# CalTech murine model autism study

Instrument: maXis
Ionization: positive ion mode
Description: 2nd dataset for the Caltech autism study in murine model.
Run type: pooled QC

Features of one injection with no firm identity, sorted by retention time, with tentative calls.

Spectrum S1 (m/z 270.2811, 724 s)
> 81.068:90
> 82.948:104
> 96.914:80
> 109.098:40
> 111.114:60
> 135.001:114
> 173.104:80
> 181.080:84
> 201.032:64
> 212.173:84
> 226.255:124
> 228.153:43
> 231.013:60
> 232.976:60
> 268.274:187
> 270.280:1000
Tentative composition C17H36NO+. A better scan would help confirm this.

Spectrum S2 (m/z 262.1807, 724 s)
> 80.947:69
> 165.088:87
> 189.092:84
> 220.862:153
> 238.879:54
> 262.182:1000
Tentative composition C16H24NO2+. A better scan would help confirm this.

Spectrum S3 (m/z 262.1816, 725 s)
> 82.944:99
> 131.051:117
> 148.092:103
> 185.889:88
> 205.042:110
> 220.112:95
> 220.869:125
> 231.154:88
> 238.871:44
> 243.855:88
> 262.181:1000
Tentative composition C16H24NO2+. A better scan would help confirm this.

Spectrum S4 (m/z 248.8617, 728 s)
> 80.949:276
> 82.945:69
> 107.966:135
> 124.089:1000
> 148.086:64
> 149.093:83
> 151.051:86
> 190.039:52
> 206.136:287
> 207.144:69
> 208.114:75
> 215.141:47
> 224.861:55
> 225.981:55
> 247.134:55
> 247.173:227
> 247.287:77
Reads as inorganic or metal-containing ion. A better scan would help confirm this. (p = 0.68)

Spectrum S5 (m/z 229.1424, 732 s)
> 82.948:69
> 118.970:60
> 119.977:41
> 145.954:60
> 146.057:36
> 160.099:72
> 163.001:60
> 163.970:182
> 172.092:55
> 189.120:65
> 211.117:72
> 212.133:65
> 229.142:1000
Tentative composition C12H21O4+. Possibly formed in the source.

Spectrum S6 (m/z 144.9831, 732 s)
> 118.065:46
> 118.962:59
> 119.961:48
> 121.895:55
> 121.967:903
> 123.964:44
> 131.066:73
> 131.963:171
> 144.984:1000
Tentative composition C5H2N2NaS+. The call may need more than this one scan. Some main peaks are unassigned, so the spectrum may be mixed.

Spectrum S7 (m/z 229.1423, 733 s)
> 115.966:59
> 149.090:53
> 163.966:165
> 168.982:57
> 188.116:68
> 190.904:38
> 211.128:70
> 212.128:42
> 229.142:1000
Tentative composition C12H21O4+. Possibly formed in the source.

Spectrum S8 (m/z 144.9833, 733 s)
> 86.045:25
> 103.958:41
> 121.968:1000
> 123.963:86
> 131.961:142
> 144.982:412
Reads as inorganic or metal-containing ion. A better scan would help confirm this. (p = 0.53)

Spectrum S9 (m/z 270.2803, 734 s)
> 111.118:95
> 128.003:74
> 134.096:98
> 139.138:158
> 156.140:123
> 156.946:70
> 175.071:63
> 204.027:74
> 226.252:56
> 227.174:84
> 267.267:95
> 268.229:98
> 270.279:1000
Tentative composition C17H36NO+. A better scan would help confirm this.

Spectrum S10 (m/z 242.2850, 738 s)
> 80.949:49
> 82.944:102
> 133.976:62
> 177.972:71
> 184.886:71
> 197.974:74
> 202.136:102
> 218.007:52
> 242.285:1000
Tentative composition C16H36N+.

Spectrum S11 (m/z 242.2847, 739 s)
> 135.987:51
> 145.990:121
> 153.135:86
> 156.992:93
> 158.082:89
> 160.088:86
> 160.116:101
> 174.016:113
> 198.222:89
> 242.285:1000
Tentative composition C16H36N+.

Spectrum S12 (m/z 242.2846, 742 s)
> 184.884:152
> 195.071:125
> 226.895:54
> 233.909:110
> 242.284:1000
Tentative composition C16H36N+.

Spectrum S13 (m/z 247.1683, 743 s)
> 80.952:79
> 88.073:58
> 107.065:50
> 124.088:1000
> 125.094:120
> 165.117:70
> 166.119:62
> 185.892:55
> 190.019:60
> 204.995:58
Tentative composition C12H19N6+. A better scan would help confirm this. (p = 0.86).
Peak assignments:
  124.088 = C6H10N3+

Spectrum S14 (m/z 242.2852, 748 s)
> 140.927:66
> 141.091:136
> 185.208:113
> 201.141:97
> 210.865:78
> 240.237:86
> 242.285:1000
Tentative composition C16H36N+. A better scan would help confirm this.

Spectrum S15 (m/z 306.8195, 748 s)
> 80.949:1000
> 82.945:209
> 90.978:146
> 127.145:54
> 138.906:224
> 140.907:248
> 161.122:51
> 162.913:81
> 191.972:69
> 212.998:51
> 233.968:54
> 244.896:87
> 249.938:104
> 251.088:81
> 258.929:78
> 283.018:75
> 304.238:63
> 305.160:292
Reads as inorganic or metal-containing ion. (p = 0.80)

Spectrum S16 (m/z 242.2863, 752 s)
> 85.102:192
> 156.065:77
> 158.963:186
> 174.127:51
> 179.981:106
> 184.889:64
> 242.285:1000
The ion is C16H36N+. A better scan would help confirm this.

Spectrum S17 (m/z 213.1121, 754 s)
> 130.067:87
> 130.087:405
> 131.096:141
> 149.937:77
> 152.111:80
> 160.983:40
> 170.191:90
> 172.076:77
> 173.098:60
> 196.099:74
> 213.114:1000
Unassigned.

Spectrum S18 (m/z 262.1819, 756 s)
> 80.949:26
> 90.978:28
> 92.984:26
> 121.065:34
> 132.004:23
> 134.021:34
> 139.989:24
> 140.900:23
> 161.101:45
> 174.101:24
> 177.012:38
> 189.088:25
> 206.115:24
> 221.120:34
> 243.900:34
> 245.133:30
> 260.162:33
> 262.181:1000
Tentative composition C16H24NO2+. A better scan would help confirm this.

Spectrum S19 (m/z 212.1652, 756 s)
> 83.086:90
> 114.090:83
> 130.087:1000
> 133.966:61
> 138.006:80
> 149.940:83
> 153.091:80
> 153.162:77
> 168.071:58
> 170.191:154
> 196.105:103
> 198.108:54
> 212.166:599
Tentative composition C12H22NO2+. (p = 0.61).
Peak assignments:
  83.086 = C6H11+
  114.090 = C6H12NO+
  130.087 = C6H12NO2+
  153.091 = C9H13O2+
  153.162 = C11H21+
  212.166 = C12H22NO2+ precursor

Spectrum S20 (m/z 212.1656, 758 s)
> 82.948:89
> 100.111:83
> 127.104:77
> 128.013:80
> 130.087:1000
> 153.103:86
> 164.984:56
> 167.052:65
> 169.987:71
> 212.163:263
Likely formula C12H21NO2 ([M+H]+, ion C12H22NO2+). A better scan would help confirm this. (p = 0.78).
Candidates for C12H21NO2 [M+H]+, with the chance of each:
  1-(cyclohexylamino)cyclopentane-1-carboxylic acid, O=C(O)C1(NC2CCCCC2)CCCC1 0.12
  cyclohexyl piperidine-2-carboxylate, O=C(OC1CCCCC1)C1CCCCN1 0.03
  cyclohexyl piperidine-1-carboxylate, O=C(OC1CCCCC1)N1CCCCC1 0.03
  not listed 0.82
Peak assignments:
  100.111 = C6H14N+
  130.087 = C6H12NO2+
  212.163 = C12H22NO2+ precursor

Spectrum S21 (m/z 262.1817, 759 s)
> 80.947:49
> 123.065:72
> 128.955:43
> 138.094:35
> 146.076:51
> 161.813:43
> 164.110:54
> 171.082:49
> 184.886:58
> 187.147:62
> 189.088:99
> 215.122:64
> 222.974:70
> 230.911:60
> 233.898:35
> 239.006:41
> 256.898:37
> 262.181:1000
Tentative composition C16H24NO2+. A better scan would help confirm this.

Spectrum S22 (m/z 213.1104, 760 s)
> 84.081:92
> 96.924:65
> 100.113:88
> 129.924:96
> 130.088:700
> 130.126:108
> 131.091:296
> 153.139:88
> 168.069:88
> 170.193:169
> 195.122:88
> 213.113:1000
Unknown.

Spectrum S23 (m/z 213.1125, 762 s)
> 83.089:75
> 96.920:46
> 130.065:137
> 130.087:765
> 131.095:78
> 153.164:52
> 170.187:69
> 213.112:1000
Unassigned.

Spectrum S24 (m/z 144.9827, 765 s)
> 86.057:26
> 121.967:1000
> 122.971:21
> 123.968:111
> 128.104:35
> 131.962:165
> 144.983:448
Reads as inorganic or metal-containing ion. A better scan would help confirm this. (p = 0.77)

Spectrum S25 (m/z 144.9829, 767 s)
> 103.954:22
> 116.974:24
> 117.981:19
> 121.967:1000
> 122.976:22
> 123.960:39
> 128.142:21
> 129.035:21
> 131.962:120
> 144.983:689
Reads as inorganic or metal-containing ion. (p = 0.80)
